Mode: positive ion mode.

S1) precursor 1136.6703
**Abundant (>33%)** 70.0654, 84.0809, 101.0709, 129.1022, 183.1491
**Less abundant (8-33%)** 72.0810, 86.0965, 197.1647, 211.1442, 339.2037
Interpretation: By mass alone: 129.1022 C6H13N2O+, 101.0709 C4H9N2O+, 86.0965 C5H12N+, 84.0809 C5H10N+, 72.0810 C4H10N+, 70.0654 C4H8N+. Often a marker: 86.0965 (leucine or isoleucine immonium), 84.0809 (lysine or pipecolate immonium), 70.0654 (proline immonium); isomers are possible. Eluted at 3.5 min.

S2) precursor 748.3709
**Abundant (>33%)** 70.0654 [C4H8N+], 104.0531 [C4H10NS+], 183.1490 [C10H19N2O+], 211.1443 [C11H19N2O2+]
**Less abundant (8-33%)** 86.0965 [C5H12N+], 185.0927 [C8H13N2O3+], 415.2364
**Low abundance (<8%)** 175.1069 [C7H15N2O3+], 188.0700 [C11H10NO2+], 318.1819 [C17H24N3O3+]
Interpretation: [M+H]+ of C35H53N7O9S; a weak lead is CSCCC(NC(=O)C(NC(=O)C(N)C(C)O)C(C)O)C(=O)N1CCCC1C(=O)NC(CC(C)C)C(=O)NC(Cc1c[nH]c2ccccc12)C(=O)O or something close to it. Estimated probability 0.51. Eluted at 3.6 min.
Ranked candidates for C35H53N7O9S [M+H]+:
CSCCC(NC(=O)C(NC(=O)C(N)C(C)O)C(C)O)C(=O)N1CCCC1C(=O)NC(CC(C)C)C(=O)NC(Cc1c[nH]c2ccccc12)C(=O)O: 0.33
other: 0.67

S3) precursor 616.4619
**Abundant (>33%)** 89.0597 [C4H9O2+], 133.0859 [C6H13O3+]
**Less abundant (8-33%)** 85.1010 [C6H13+], 223.1249
**Low abundance (<8%)** 56.9453, 57.0704 [C4H9+], 87.0438 [C4H7O2+], 189.0874, 191.9064
Interpretation: [M+NH4]+ of C30H62O11; a weak lead is CCCCCCCCCCOCCOCCOCCOCCOCCOCCOCCOCCOCCOCCO or something close to it. Class: Organooxygen compounds. Estimated probability 0.59. Eluted at 6.3 min.
Ranked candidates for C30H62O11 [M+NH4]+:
CCCCCCCCCCOCCOCCOCCOCCOCCOCCOCCOCCOCCOCCO: 0.59
other: 0.41

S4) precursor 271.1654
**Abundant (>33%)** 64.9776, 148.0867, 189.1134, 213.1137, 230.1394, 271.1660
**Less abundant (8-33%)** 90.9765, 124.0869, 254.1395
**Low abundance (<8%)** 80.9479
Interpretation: Neutral losses: NH3 to 254.1395. By mass alone: 148.0867 C8H10N3+, 124.0869 C6H10N3+. Eluted at 11.8 min.

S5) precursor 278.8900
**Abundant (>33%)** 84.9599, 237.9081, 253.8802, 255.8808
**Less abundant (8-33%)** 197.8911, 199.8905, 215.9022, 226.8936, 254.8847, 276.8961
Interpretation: Reads as inorganic or metal-containing ion. Estimated probability 0.65. Eluted at 12.1 min.

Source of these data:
Acquired on: Q Exactive
Preparation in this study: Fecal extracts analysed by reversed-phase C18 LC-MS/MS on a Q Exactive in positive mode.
Run type: medium control
Study: ONR Primary - Rat - fecal
